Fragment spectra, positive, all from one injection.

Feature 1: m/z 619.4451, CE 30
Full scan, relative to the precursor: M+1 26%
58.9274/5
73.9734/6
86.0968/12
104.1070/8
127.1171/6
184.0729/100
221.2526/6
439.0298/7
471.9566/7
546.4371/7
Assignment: Fragments with one fitting formula: 104.1070 C5H14NO+, 86.0968 C5H12N+. Observed at 2.8 min.

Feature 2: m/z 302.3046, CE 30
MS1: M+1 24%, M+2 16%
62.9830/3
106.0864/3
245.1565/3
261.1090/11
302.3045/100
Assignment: Ion formula probably C18H40NO2+. This scan alone may not settle the call. Observed at 2.8 min.

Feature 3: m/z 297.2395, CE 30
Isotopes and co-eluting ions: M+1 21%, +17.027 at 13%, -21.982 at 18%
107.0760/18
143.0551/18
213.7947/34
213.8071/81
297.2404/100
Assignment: Reads as siloxane background ion. This scan alone may not settle the call. (p = 0.93). Observed at 2.7 min.

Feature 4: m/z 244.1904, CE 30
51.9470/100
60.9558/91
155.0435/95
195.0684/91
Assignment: Ion formula probably C13H26NO3+. This scan alone may not settle the call. The spectrum may be mixed. Observed at 2.8 min.

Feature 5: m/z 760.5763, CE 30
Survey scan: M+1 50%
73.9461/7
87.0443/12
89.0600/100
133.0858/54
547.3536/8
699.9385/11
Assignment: Tentatively CCCCCCCCCCCCCCOCCOCCOCCOCCOCCOCCOCCOCCOCCOCCOCCOCCO or a related isomer (C38H78O13, [M+NH4]+). (p = 0.50). Observed at 2.7 min.
Ranked candidates for C38H78O13 [M+NH4]+: CCCCCCCCCCCCCCOCCOCCOCCOCCOCCOCCOCCOCCOCCOCCOCCOCCO: 0.37 | something else: 0.63
Fragment ions: 87.0443 = C4H7O2+ | 89.0600 = C4H9O2+ | 133.0858 = C6H13O3+

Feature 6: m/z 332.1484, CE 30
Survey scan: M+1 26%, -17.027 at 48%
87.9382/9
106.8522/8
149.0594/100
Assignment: Ion formula probably C18H22NO5+. (p = 0.61). Observed at 2.7 min.
Fragment ions: 149.0594 = C9H9O2+ (loss of C9H13NO3)

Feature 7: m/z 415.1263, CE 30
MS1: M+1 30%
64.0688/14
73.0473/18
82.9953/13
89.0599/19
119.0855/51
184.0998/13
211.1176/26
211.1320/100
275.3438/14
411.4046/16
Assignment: Reads as siloxane background ion. This scan alone may not settle the call. (p = 0.93). Observed at 2.8 min.

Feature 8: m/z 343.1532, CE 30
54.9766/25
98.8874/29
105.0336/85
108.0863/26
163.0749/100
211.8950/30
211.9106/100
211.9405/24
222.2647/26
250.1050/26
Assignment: Ion formula probably C20H23O5+. Much of the strong signal is not assigned to this ion. The spectrum may be mixed. Observed at 2.8 min.

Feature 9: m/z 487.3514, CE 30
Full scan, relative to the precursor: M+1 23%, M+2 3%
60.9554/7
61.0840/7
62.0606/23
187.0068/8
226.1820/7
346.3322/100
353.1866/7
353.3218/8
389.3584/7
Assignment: Neutral losses: C2H8NO4P to 346.3322. Fragments with one fitting formula: 62.0606 C2H8NO+. Candidate ion formulas, none certain: C29H47N2O4+ 0.09. Observed at 2.7 min.

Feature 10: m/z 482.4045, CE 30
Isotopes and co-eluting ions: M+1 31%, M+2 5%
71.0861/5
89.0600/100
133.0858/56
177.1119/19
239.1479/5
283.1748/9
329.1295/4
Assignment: Likely formula C25H52O7 ([M+NH4]+, ion C25H56NO7+). (p = 0.88). Observed at 2.8 min.
Ranked candidates for C25H52O7 [M+NH4]+: CCCCCCCCCCCCCOCCOCCOCCOCCOCCOCCO: 0.27 | CCCCCCCCCCCC(C)OCCOCCOCCOCCOCCOCCO (in silico): 0.08 | something else: 0.65
Fragment ions: 71.0861 = C5H11+ | 283.1748 = C12H27O7+ (loss of C13H29N)

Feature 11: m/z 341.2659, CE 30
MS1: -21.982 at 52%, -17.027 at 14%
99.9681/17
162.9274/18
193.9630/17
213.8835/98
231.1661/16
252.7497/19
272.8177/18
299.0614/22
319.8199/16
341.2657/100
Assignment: Ion formula probably C18H38NaO4+. This ion alone may not settle the call. Much of the strong signal is not assigned to this ion. Observed at 2.8 min.

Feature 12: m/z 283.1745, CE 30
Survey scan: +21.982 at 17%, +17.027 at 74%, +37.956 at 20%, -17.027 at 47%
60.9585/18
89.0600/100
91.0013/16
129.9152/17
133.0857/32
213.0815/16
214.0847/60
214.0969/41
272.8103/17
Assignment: The ion is C12H27O7+. Possibly formed in the source. Observed at 2.8 min.

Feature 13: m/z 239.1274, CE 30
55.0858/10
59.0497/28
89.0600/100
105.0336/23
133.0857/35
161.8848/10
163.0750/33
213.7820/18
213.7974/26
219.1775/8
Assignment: Ion formula probably C13H19O4+. (p = 0.73) The spectrum may be mixed. Observed at 2.8 min.
Fragment ions: 59.0497 = C3H7O+ (loss of C10H12O3) | 89.0600 = C4H9O2+ (loss of C9H10O2) | 105.0336 = C7H5O+ (loss of C6H14O3) | 133.0857 = C6H13O3+ (loss of C7H6O) | 163.0750 = C10H11O2+ (loss of C3H8O2)

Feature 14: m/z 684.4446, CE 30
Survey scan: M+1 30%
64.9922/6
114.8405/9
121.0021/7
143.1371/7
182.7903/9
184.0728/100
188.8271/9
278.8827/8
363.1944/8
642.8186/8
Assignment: Candidate ion formulas, none certain: C33H67NO11P+ 0.16. Observed at 2.7 min.

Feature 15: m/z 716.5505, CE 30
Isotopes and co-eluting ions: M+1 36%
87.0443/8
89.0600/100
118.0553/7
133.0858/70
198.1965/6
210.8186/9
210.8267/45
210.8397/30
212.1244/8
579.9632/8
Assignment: Likely formula C36H74O12 ([M+NH4]+, ion C36H78NO12+). (p = 0.73). Observed at 2.8 min.
Ranked candidates for C36H74O12 [M+NH4]+: CCCCCCCCCCCCCCOCCOCCOCCOCCOCCOCCOCCOCCOCCOCCOCCO: 0.08 | CCCCCCCOCCOCCOCCOCCOCCOCCOCCOCCOCCOCCOCCOCCCCCCC: 0.04 | CCCCCCCCOCCOCCOCCOCCOCCOCCOCCOCCOCCOCCOCCOCCCCCC: 0.03 | something else: 0.85
Fragment ions: 87.0443 = C4H7O2+ | 89.0600 = C4H9O2+ | 133.0858 = C6H13O3+

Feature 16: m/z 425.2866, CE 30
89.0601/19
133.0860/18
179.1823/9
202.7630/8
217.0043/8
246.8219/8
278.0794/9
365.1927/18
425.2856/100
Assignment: Tentatively Span 40, CCCCCCCCCCCCCCCC(=O)OCC(O)C1OCC(O)C1O or a related isomer (C22H42O6, [M+Na]+). The spectrum may be mixed. Observed at 2.7 min.

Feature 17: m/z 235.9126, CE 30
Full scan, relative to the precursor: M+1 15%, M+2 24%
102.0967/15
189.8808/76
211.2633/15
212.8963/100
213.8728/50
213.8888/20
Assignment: Reads as inorganic or metal-containing ion. (p = 0.80). Observed at 2.8 min.

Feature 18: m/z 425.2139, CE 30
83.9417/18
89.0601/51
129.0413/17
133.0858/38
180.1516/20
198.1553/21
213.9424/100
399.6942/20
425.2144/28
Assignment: Fragments with one fitting formula: 133.0858 C6H13O3+, 89.0601 C4H9O2+. Commonly read as 133.0858 (polyethylene glycol unit), 89.0601 (polyethylene glycol unit), though other structures fit. The spectrum may be mixed. Observed at 2.8 min.

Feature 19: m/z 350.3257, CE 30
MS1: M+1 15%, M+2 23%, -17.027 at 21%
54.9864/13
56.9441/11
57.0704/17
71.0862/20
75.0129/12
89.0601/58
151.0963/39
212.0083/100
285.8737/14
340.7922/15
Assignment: Ion formula probably C19H44NO4+. Much of the strong signal is not assigned to this ion. Observed at 2.7 min.

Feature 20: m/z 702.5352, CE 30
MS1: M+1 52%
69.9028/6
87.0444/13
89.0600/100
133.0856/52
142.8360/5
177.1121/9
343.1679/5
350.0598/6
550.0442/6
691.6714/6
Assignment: Ion formula probably C35H76NO12+. (p = 0.58). Observed at 2.7 min.
Ranked candidates for C35H72O12 [M+NH4]+: CCCCCCCCCCCCCOCCOCCOCCOCCOCCOCCOCCOCCOCCOCCOCCO: 0.23 | something else: 0.77
Fragment ions: 87.0444 = C4H7O2+ | 89.0600 = C4H9O2+ | 133.0856 = C6H13O3+ | 177.1121 = C8H17O4+

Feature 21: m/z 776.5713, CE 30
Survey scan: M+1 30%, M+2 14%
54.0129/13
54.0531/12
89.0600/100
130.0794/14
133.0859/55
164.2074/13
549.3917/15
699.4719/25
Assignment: Fragments with one fitting formula: 133.0859 C6H13O3+, 89.0600 C4H9O2+. Commonly read as 133.0859 (polyethylene glycol unit), 89.0600 (polyethylene glycol unit), though other structures fit. Observed at 2.7 min.

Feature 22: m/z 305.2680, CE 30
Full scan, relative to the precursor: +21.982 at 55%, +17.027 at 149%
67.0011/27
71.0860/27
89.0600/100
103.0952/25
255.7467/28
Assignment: Ion formula probably C17H37O4+. (p = 0.85). Observed at 2.8 min.
Ranked candidates for C17H36O4 [M+H]+: 2-[2-(2-undecoxyethoxy)ethoxy]ethanol, CCCCCCCCCCCOCCOCCOCCO: 0.26 | 2-[2-[2-(8-methyldecoxy)ethoxy]ethoxy]ethanol, CCC(C)CCCCCCCOCCOCCOCCO: 0.11 | 2-[2-[2-(9-methyldecoxy)ethoxy]ethoxy]ethanol, CC(C)CCCCCCCCOCCOCCOCCO: 0.07 | something else: 0.56
Fragment ions: 71.0860 = C5H11+

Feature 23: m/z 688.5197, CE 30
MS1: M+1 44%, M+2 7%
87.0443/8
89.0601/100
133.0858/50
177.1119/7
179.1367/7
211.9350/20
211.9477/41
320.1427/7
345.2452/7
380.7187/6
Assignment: Tentatively CCCCCCCCCCCCOCCOCCOCCOCCOCCOCCOCCOCCOCCOCCOCCO or a related isomer (C34H70O12, [M+NH4]+). Class: Organooxygen compounds. (p = 0.51). Observed at 2.8 min.
Ranked candidates for C34H70O12 [M+NH4]+: CCCCCCCCCCCCOCCOCCOCCOCCOCCOCCOCCOCCOCCOCCOCCO: 0.38 | something else: 0.62
Fragment ions: 87.0443 = C4H7O2+ | 89.0601 = C4H9O2+ | 133.0858 = C6H13O3+ | 177.1119 = C8H17O4+

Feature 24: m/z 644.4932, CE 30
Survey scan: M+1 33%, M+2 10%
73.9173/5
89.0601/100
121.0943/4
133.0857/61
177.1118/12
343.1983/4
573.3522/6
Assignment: Likely formula C32H66O11 ([M+NH4]+, ion C32H70NO11+). Class: Organooxygen compounds. (p = 0.87). Observed at 2.7 min.
Ranked candidates for C32H66O11 [M+NH4]+: CCCCCCCCCCCCOCCOCCOCCOCCOCCOCCOCCOCCOCCOCCO: 0.20 | CC(C)CC(C)CC(CC(C)C)OCCOCCOCCOCCOCCOCCOCCOCCOCCOCCO: 0.06 | CCCCCCCCCCC(C)OCCOCCOCCOCCOCCOCCOCCOCCOCCOCCO (in silico): 0.04 | something else: 0.70
Fragment ions: 89.0601 = C4H9O2+ | 133.0857 = C6H13O3+ | 177.1118 = C8H17O4+

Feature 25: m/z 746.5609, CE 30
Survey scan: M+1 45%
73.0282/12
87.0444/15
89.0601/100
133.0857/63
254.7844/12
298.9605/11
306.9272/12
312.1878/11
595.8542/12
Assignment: Tentatively CCCCCCCCCCCCCOCCOCCOCCOCCOCCOCCOCCOCCOCCOCCOCCOCCO or a related isomer (C37H76O13, [M+NH4]+). Class: Organooxygen compounds. (p = 0.51). Observed at 2.7 min.
Ranked candidates for C37H76O13 [M+NH4]+: CCCCCCCCCCCCCOCCOCCOCCOCCOCCOCCOCCOCCOCCOCCOCCOCCO: 0.39 | CC(C)CCCCCCCCCCOCCOCCOCCOCCOCCOCCOCCOCCOCCOCCOCCOCCO: 0.04 | something else: 0.57
Fragment ions: 73.0282 = C3H5O2+ | 87.0444 = C4H7O2+ | 89.0601 = C4H9O2+ | 133.0857 = C6H13O3+ | 312.1878 = C24H24+•

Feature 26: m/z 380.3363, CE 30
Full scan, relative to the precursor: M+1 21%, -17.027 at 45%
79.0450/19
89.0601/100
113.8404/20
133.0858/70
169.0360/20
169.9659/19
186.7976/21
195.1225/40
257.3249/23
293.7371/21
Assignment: [M+NH4]+ of C20H42O5; probably 3,6,9,12-Tetraoxatetracosan-1-ol, CCCCCCCCCCCCOCCOCCOCCOCCO or a near isomer. (p = 0.71). Observed at 2.8 min.
Ranked candidates for C20H42O5 [M+NH4]+: 3,6,9,12-Tetraoxatetracosan-1-ol, CCCCCCCCCCCCOCCOCCOCCOCCO: 0.71 | something else: 0.29
Fragment ions: 195.1225 = C8H19O5+ (loss of C12H27N)

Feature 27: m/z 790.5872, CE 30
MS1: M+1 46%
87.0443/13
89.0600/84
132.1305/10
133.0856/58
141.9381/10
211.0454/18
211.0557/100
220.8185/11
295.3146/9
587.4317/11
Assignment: Ion formula probably C39H84NO14+. This spectrum alone may not be enough to confirm it. (p = 0.74). Observed at 2.8 min.
Ranked candidates for C39H80O14 [M+NH4]+: CCCCCCCCCCCCCOCCOCCOCCOCCOCCOCCOCCOCCOCCOCCOCCOCCOCCO: 0.17 | CC(C)CCCCCCCCCCOCCOCCOCCOCCOCCOCCOCCOCCOCCOCCOCCOCCOCCO: 0.03 | something else: 0.80
Fragment ions: 87.0443 = C4H7O2+ | 89.0600 = C4H9O2+ | 133.0856 = C6H13O3+ | 211.0454 = C6H11O8+

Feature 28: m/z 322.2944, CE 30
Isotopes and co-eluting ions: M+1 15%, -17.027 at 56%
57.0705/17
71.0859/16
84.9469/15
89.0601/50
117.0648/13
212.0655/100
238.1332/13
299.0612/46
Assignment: Ion formula probably C17H40NO4+. This ion alone may not settle the call. Much of the strong signal is not assigned to this ion. Observed at 2.7 min.

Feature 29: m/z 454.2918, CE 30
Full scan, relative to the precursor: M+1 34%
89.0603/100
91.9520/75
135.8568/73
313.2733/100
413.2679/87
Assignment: Ion formula probably C21H45NO7P+. (p = 0.72). Observed at 2.8 min.
Fragment ions: 89.0603 = C4H9O2+ | 313.2733 = C19H37O3+ (loss of C2H8NO4P) | 413.2679 = C19H42O7P+ (loss of C2H3N)

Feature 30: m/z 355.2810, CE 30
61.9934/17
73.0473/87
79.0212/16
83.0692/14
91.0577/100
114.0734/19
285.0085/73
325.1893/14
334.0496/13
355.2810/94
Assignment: Reads as siloxane background ion. (p = 0.95) The spectrum may be mixed. Observed at 2.7 min.

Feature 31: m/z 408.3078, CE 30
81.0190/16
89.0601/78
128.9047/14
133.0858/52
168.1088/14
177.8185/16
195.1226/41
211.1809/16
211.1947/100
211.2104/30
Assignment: Fragments with one fitting formula: 133.0858 C6H13O3+, 89.0601 C4H9O2+. Commonly read as 133.0858 (polyethylene glycol unit), 89.0601 (polyethylene glycol unit), though other structures fit. The spectrum may be mixed. Observed at 2.7 min.

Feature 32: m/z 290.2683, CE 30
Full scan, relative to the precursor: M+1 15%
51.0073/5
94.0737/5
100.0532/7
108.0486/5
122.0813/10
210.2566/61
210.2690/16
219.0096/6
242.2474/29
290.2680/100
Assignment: Ion formula probably C16H36NO3+. This scan alone may not settle the call. Observed at 2.8 min.

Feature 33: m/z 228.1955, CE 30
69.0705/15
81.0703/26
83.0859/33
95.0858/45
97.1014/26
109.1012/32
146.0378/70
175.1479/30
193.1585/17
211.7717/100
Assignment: The ion is C13H26NO2+. (p = 0.95) The spectrum may be mixed. Observed at 2.7 min.
Fragment ions: 69.0705 = C5H9+ (loss of C8H17NO2) | 81.0703 = C6H9+ (loss of C7H17NO2) | 83.0859 = C6H11+ (loss of C7H15NO2) | 95.0858 = C7H11+ (loss of C6H15NO2) | 97.1014 = C7H13+ (loss of C6H13NO2) | 109.1012 = C8H13+ (loss of C5H13NO2) | 175.1479 = C13H19+ (loss of 2 H2O + NH3) | 193.1585 = C13H21O+ (loss of H2O + NH3)

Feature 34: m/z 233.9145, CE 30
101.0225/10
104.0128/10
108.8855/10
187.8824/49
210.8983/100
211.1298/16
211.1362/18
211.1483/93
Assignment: Reads as inorganic or metal-containing ion. This scan alone may not settle the call. (p = 0.78) The spectrum may be mixed. Observed at 2.8 min.

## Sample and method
Acquired on: Thermo Q Exactive HF-X Orbitrap
Run type: pooled QC
Method: reversed phase C30, polarity switching
This injection: sec fraction: QC Pool; material: Blood (plasma); chromatography: Reversed phase; Thermo Accucore C30 (150 x 2.1 mm, 2.6 µm); sample source: Plasma VLDL Fraction
Dataset: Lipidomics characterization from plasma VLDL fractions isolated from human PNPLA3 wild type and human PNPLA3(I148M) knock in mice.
